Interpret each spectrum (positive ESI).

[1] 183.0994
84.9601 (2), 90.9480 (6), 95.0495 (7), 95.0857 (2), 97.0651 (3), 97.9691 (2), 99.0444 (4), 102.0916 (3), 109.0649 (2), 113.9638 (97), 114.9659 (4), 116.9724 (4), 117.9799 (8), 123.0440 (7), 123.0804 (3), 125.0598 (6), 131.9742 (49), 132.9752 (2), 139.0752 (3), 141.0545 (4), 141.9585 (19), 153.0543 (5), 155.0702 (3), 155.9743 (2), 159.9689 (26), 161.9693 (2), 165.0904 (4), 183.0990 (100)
Best ion formula, uncertain: C6H11N6O+. This scan alone may not settle the call. Some main peaks are unassigned, so the spectrum may be mixed. RT = 53 s

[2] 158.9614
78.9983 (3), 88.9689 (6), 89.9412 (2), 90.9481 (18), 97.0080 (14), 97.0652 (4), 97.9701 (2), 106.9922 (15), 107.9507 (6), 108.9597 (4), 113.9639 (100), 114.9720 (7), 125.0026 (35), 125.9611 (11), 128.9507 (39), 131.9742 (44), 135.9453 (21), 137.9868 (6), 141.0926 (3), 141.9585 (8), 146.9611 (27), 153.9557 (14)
Reads as inorganic or metal-containing ion. Confidence 0.80. RT = 53 s

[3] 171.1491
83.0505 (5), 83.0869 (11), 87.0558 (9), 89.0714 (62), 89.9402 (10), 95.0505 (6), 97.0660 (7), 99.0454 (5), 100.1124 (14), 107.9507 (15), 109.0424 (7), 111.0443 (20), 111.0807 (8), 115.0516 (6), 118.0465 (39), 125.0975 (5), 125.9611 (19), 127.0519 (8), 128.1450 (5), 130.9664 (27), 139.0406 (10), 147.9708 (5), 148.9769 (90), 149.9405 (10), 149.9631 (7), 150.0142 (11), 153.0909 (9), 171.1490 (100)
Best ion formula, uncertain: C9H19N2O+. Some main peaks are unassigned, so the spectrum may be mixed. RT = 54 s

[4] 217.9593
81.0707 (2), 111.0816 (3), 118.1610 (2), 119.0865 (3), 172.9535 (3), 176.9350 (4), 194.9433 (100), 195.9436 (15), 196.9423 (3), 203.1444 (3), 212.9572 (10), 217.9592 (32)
Reads as inorganic or metal-containing ion. Confidence 0.80. RT = 54 s

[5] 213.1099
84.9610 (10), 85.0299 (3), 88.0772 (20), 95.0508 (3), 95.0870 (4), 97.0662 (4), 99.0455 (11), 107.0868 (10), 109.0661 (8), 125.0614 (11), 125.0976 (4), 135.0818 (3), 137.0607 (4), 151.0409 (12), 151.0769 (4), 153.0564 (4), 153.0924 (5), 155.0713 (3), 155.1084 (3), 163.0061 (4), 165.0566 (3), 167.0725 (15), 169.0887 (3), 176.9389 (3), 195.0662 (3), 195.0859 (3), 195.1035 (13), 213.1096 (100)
Best ion formula, uncertain: C9H18NaO4+. The call may need more than this one scan. RT = 55 s

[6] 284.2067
89.0602 (54, C4H9O2+), 97.0660 (2), 125.0976 (9), 133.0859 (54, C6H13O3+), 134.0905 (3), 177.1135 (4), 199.0645 (16), 217.0747 (30), 227.0629 (10), 234.0108 (2), 235.0907 (2), 239.1486 (100, C10H23O6+ (loss of C2H7N)), 240.1564 (11), 243.0343 (9), 245.0698 (35), 253.0891 (2), 263.0840 (4)
Likely formula C12H26O6 ([M+NH4]+, ion C12H30NO6+). This scan alone may not settle the call. Confidence 0.80. RT = 57 s.
Possible structures for C12H26O6 [M+NH4]+ (probability): 3,6,9,12,15-Pentaoxaheptadecan-1-ol, CCOCCOCCOCCOCCOCCO: 0.25; other: 0.75

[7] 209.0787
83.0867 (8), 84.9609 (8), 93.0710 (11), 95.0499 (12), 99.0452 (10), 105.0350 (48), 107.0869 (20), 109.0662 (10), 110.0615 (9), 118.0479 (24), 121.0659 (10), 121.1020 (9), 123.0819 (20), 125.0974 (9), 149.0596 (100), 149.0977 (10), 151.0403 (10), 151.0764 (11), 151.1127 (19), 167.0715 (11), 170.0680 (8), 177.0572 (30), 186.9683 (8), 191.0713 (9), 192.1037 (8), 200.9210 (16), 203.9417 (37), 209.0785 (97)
Best ion formula, uncertain: C9H14NaO4+. This ion alone may not settle the call. RT = 57 s

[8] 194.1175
89.0602 (11), 93.0709 (2), 95.0503 (2), 107.0505 (5), 107.0865 (2), 109.9603 (5), 113.9648 (2), 118.0477 (2), 126.9733 (2), 133.0871 (4), 135.0440 (53, C8H7O2+ (loss of C3H9N)), 135.0820 (4), 136.0491 (6), 141.9721 (4), 142.9800 (6), 149.0614 (4), 149.0974 (2), 149.9634 (4), 153.0561 (2), 161.0622 (2), 163.0397 (2), 165.0566 (5), 170.9730 (11), 172.9548 (5), 172.9796 (4), 177.0570 (4), 188.9270 (3), 194.1174 (100, C11H16NO2+ (precursor))
The ion is C11H16NO2+. This scan alone may not settle the call. Confidence 0.96. RT = 59 s

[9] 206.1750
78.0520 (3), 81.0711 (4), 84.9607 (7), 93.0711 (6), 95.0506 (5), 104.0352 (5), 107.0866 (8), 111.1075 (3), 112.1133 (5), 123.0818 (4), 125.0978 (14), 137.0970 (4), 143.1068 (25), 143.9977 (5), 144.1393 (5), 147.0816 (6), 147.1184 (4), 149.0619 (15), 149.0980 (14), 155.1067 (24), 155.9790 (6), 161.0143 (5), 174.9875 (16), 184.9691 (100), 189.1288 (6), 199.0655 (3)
Best ion formula, uncertain: C10H24NO3+. This scan alone may not settle the call. Some main peaks are unassigned, so the spectrum may be mixed. RT = 61 s

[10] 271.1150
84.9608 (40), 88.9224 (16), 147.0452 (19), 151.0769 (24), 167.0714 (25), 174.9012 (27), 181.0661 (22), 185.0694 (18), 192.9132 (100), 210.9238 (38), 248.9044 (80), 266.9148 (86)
Reads as inorganic or metal-containing ion. Confidence 0.80. RT = 61 s

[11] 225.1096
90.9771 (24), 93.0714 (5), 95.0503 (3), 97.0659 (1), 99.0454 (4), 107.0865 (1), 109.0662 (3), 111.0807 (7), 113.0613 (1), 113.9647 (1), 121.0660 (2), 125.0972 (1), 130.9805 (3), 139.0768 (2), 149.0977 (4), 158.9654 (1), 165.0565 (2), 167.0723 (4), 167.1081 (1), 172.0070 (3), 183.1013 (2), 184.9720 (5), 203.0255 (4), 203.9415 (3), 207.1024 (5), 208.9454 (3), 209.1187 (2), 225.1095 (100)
Best ion formula, uncertain: C10H18NaO4+. This scan alone may not settle the call. RT = 61 s

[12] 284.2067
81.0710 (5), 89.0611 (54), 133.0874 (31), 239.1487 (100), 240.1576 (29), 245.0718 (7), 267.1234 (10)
The ion is C12H30NO6+. This scan alone may not settle the call. RT = 62 s

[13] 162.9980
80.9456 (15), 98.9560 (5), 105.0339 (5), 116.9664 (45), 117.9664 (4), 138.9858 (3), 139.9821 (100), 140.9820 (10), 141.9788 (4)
Reads as inorganic or metal-containing ion. Confidence 0.80. RT = 63 s

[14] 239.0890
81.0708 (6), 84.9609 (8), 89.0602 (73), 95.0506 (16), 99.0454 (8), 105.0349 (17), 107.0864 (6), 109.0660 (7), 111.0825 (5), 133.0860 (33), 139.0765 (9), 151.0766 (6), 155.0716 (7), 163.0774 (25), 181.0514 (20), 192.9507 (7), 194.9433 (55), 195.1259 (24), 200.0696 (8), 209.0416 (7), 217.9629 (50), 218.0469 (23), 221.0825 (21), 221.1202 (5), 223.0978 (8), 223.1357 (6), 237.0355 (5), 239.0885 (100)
Best ion formula, uncertain: C10H16NaO5+. This scan alone may not settle the call. RT = 63 s

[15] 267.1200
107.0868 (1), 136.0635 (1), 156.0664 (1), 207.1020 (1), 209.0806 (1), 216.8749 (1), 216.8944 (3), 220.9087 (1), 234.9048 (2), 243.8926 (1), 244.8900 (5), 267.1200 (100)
Best ion formula, uncertain: C12H20NaO5+. This scan alone may not settle the call. RT = 63 s

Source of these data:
Source given for the study: drinking fountain
Mass spectrometer: Q Exactive
Preparation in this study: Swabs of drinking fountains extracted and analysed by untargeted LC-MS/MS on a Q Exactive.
Setting: public drinking fountain
Material: drinking fountain swab
Data set: Wide MS Course Human Habitat Group 5
Repository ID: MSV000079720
